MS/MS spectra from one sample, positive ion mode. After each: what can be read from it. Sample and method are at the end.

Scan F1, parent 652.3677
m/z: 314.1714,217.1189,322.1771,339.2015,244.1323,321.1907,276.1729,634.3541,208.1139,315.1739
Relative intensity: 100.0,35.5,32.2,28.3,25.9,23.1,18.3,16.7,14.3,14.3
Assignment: C30H50N7O9+; most likely C30H49N7O9 as [M+H]+. No structure assigned. Class: Polypeptides. A better scan would help confirm this. Eluted at 134 s.
Chance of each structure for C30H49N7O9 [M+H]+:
- 11% CC(C)CC(NC(=O)C1CCCN1C(=O)C(N)CCC(N)=O)C(=O)N1CCCC1C(=O)N1CCCC1C(=O)NC(C(=O)O)C(C)O (in silico)
- 89% none of these
Peak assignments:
- 634.3541 C30H48N7O8+

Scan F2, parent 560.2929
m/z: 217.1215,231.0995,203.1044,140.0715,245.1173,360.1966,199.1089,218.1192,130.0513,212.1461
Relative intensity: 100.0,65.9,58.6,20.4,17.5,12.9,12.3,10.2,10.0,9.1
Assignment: C24H42N5O10+; most likely C24H41N5O10 as [M+H]+. No structure assigned. Class: Polypeptides. A better scan would help confirm this. Eluted at 134 s.
Chance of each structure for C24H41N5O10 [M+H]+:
- 11% CCC(C)C(NC(=O)C(CCC(=O)O)NC(=O)C(N)C(C)O)C(=O)N1CCCC1C(=O)NC(C(=O)O)C(C)O (in silico)
- 7% CC(C)CC(NC(=O)C(CCC(=O)O)NC(=O)C(N)C(C)O)C(=O)N1CCCC1C(=O)NC(C(=O)O)C(C)O (in silico)
- 82% none of these
Peak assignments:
- 130.0513 C5H8NO3+
- 140.0715 C7H10NO2+
- 199.1089 C9H15N2O3+
- 217.1215 C14H17O2+
- 218.1192 C13H16NO2+
- 245.1173 C15H17O3+
- 360.1966 C12H30N3O9+

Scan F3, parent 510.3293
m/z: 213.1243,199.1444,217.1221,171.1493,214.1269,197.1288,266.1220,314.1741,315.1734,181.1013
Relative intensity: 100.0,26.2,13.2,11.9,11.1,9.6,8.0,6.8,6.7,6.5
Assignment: [M+H]+ of C25H43N5O6; a weak lead is CC(C)C(N)C(=O)NC(C(=O)NC(C(=O)N1CCCC1C(=O)N1CCCC1C(=O)O)C(C)C)C(C)C or something close to it. Class: Polypeptides. A better scan would help confirm this. Eluted at 136 s.
Chance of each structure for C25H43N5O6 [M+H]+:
- 67% CC(C)C(N)C(=O)NC(C(=O)NC(C(=O)N1CCCC1C(=O)N1CCCC1C(=O)O)C(C)C)C(C)C
- 33% none of these
Peak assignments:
- 171.1493 C9H19N2O+
- 181.1013 C14H13+
- 197.1288 C10H17N2O2+
- 199.1444 C10H19N2O2+
- 213.1243 C10H17N2O3+
- 217.1221 C14H17O2+
- 314.1741 C14H24N3O5+

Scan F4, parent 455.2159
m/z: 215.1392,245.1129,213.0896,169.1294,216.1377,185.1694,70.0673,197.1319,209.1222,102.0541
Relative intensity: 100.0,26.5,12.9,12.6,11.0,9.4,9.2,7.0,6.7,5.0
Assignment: C20H31N4O8+; most likely C20H30N4O8 as [M+H]+. No structure assigned. A better scan would help confirm this. Eluted at 127 s.
Chance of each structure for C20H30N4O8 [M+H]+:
- 13% CC(C)C(NC(=O)C1CCCN1C(=O)C(CCC(=O)O)NC(=O)C1CCC(=O)N1)C(=O)O (in silico)
- 87% none of these
Peak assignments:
- 102.0541 C4H8NO2+
- 197.1319 C15H17+
- 209.1222 C6H17N4O4+
- 215.1392 C10H19N2O3+
- 216.1377 C14H18NO+
- 245.1129 C10H17N2O5+

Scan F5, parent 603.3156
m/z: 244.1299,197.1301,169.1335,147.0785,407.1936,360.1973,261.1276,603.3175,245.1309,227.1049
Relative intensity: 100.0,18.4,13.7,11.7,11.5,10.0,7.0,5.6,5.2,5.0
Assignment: [M+H]+ of C29H42N6O8; probably CC(C)C(N)C(=O)N1CCCC1C(=O)NC(Cc1ccc(O)cc1)C(=O)N1CCCC1C(=O)NC(CCC(N)=O)C(=O)O or a near isomer. Class: Polypeptides. Eluted at 128 s.
Chance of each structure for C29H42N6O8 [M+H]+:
- 76% CC(C)C(N)C(=O)N1CCCC1C(=O)NC(Cc1ccc(O)cc1)C(=O)N1CCCC1C(=O)NC(CCC(N)=O)C(=O)O
- 24% none of these
Peak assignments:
- 169.1335 C9H17N2O+
- 244.1299 C10H18N3O4+
- 603.3175 C29H43N6O8+ (precursor)

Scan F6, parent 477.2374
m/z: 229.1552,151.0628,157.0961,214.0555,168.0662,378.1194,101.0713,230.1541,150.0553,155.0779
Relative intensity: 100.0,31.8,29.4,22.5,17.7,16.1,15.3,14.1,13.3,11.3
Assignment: C20H37N4O7S+; most likely C20H36N4O7S as [M+H]+. No structure assigned. A better scan would help confirm this. Eluted at 125 s.
Chance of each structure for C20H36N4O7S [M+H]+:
- 7% CCC(C)C(NC(=O)C1CCCN1C(=O)C(CCS(C)=O)NC(=O)C(N)C(C)O)C(=O)O (in silico)
- 3% CC(C)CC(NC(=O)C1CCCN1C(=O)C(CCS(C)=O)NC(=O)C(N)C(C)O)C(=O)O (in silico)
- 90% none of these
Peak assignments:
- 101.0713 C4H9N2O+
- 150.0553 C8H8NO2+
- 157.0961 C7H13N2O2+
- 168.0662 C8H10NO3+
- 229.1552 C11H21N2O3+
- 230.1541 C15H20NO+

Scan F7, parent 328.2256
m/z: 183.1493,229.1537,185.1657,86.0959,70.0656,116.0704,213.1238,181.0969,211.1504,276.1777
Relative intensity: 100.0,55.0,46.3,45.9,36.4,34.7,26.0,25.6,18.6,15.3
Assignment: Best ion formula, uncertain: C16H30N3O4+. Eluted at 130 s.
Chance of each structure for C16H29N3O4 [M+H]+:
- 21% CCC(C)C(NC(=O)C1CCCN1C(=O)C(N)C(C)C)C(=O)O
- 6% Val-Ile-Pro, CCC(C)C(NC(=O)C(N)C(C)C)C(=O)N1CCCC1C(=O)O
- 5% Ile-Val-Pro, CCC(C)C(N)C(=O)NC(C(=O)N1CCCC1C(=O)O)C(C)C
- 4% Val-Leu-Pro, CC(C)CC(NC(=O)C(N)C(C)C)C(=O)N1CCCC1C(=O)O
- 4% Pro-Ile-Val, CCC(C)C(NC(=O)C1CCCN1)C(=O)NC(C(=O)O)C(C)C
- 60% none of these
Peak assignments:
- 70.0656 C4H8N+
- 86.0959 C5H12N+
- 116.0704 C5H10NO2+
- 181.0969 C9H13N2O2+
- 183.1493 C10H19N2O+
- 185.1657 C10H21N2O+
- 213.1238 C10H17N2O3+
- 229.1537 C11H21N2O3+

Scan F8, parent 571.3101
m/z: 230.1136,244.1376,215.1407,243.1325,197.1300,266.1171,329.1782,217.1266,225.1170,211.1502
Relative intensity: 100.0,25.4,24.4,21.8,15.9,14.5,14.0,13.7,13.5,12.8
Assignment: C25H43N6O9+; most likely C25H42N6O9 as [M+H]+. No structure assigned. Class: Polypeptides. A better scan would help confirm this. Eluted at 132 s.
Chance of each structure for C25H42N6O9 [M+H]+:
- 44% CCC(C)C(NC(=O)C(N)CCC(=O)O)C(=O)NC(C(=O)N1CCCC1C(=O)NC(CC(N)=O)C(=O)O)C(C)C
- 56% none of these
Peak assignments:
- 197.1300 C10H17N2O2+
- 225.1170 C6H17N4O5+
- 230.1136 C9H16N3O4+
- 244.1376 C9H18N5O3+
- 266.1171 C17H16NO2+

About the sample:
Organism: Pseudomonas aeruginosa
Acquired on: microTOF LC
Preparation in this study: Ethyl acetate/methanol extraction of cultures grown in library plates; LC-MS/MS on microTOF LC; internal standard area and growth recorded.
Strain: PA14
Genotype: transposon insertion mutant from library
Extract: ethyl acetate/methanol
Project: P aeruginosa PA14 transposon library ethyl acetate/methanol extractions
Keywords: proteomics
Repository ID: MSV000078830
